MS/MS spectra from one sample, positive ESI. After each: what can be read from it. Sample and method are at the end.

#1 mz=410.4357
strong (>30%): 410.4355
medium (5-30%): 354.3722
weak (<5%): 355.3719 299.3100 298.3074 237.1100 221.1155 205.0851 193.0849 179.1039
Formula candidates: C27H56NO+, score 0.10. Neutral losses: C4H8 to 354.3722. RT = 7.7 min

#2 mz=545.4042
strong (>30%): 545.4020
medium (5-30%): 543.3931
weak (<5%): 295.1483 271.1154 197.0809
Ion formula probably C30H57O8+. RT = 10.5 min

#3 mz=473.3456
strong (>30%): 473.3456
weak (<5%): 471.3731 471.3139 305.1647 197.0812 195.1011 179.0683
Ion formula probably C24H50NaO7+. A better scan would help confirm this. RT = 7.5 min

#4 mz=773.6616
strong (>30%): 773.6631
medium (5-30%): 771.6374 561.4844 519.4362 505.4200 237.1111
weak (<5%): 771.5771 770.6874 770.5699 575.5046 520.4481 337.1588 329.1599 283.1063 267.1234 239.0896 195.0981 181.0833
Ion formula probably C47H90NaO6+. Another ion of the same compound would help confirm this. RT = 7.2 min

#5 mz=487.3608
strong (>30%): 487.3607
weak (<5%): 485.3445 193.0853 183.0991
Ion formula probably C25H52NaO7+. RT = 7.6 min

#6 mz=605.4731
strong (>30%): 605.4739 [precursor]
medium (5-30%): 463.3734 [C27H52NaO4+ loss of C8H14O2] 307.1890 [C18H27O4+]
weak (<5%): 603.4448 602.5542 602.4801 464.3770 436.3446 435.3461 [C27H47O4+ loss of C8H19NaO2] 347.2552 [C20H36NaO3+] 308.1895 293.1349 [C14H22NaO5+] 255.1180 221.1152 [C11H18NaO3+] 197.0761 165.0853
Ion formula probably C35H66NaO6+. A better scan would help confirm this. (p = 0.74). RT = 7.7 min

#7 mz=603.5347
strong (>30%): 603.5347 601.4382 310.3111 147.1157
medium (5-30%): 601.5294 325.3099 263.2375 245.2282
Ion formula probably C39H71O4+. RT = 9.6 min

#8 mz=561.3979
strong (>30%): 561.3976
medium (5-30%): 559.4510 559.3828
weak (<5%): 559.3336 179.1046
Ion formula probably C28H58NaO9+. RT = 8.2 min

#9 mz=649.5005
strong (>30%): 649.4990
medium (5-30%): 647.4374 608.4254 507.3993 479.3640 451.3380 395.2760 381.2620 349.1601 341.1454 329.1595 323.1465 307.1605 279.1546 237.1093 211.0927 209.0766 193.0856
Ion formula probably C46H65O2+. A better scan would help confirm this. RT = 7.2 min

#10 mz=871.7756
strong (>30%): 871.7718 [precursor]
medium (5-30%): 629.5491 [C41H73O4+] 548.4713 547.4720 [C35H63O4+] 237.1120 [C13H17O4+] 221.1135
Ion C56H103O6+, likely [M+H]+ of C56H102O6; structure open. Class: Glycerolipids. (p = 0.81). RT = 10.1 min

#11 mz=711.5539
strong (>30%): 711.5526 [precursor] 413.2668 [C24H38NaO4+]
medium (5-30%): 709.5047 709.4642 708.4955 431.2709 425.2509 414.2690 395.2006 369.1873 356.2657 355.2664 353.1898 351.1766 [C17H28NaO6+] 295.1515 [C14H24NaO5+] 267.1211 [C14H19O5+] 237.1102 [C11H18NaO4+] 223.0938 [C10H16NaO4+]
Ion formula probably C43H76NaO6+. Another ion of the same compound would help confirm this. (p = 0.72). RT = 7.2 min

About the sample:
MS platform: maXis
Method: LC-MS/MS, maXis Q-ToF, positive mode
Run type: standard
Material: synthetic acyl ester mixture with fatty acid C19:0
Title: Synthetic mixtures of acyl esters
